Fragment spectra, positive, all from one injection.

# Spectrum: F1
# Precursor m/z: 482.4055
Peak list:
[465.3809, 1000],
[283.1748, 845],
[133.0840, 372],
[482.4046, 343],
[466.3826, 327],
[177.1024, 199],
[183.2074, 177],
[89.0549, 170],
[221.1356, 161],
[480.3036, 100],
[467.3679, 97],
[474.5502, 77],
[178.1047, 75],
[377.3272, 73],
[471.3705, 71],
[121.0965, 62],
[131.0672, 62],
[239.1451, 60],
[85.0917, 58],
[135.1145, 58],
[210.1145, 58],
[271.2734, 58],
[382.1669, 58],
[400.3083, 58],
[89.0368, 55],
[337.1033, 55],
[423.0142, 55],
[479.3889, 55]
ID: C25H56NO7+; most likely C25H52O7 as [M+NH4]+. No structure assigned. This scan alone may not settle the call. Retention time: 5.0 min.
Chance of each structure for C25H52O7 [M+NH4]+: 27% CCCCCCCCCCCCCOCCOCCOCCOCCOCCOCCO; 12% CC(C)CCCCCCCCCCOCCOCCOCCOCCOCCOCCO; 61% something else
Peak formulas, by exact mass: 89.0368 C7H5+; 135.1145 C10H15+; 283.1748 C12H27O7+ (C13H29N lost); 465.3809 C25H53O7+ (NH3 lost); 482.4046 precursor

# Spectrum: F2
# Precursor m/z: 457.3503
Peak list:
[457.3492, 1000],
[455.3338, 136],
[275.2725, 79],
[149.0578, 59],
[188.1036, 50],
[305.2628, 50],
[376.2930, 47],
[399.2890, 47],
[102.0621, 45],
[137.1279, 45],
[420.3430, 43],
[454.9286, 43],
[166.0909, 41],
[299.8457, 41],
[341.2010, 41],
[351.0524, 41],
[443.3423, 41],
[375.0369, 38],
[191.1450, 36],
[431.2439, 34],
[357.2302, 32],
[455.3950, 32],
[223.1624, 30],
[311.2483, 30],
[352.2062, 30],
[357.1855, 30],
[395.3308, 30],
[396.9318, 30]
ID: Ion formula probably C24H50NaO6+. This ion alone may not settle the call. Retention time: 5.1 min.

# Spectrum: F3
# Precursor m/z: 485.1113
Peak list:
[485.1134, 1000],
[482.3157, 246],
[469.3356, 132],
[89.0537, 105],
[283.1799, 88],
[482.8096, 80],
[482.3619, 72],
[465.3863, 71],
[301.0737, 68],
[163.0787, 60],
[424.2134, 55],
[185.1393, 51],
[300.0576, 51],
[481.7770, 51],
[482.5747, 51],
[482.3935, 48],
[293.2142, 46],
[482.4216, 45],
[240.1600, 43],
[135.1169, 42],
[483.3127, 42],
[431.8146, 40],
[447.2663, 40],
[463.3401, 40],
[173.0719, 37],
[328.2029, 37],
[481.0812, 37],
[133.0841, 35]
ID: Ion formula probably C23H21F3N2NaO3S+. This ion alone may not settle the call. Retention time: 5.1 min.

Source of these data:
Source: Homo sapiens
Instrument: maXis
Clinical group: healthy
Material: feces
Title: DrugMetabolism
Tags: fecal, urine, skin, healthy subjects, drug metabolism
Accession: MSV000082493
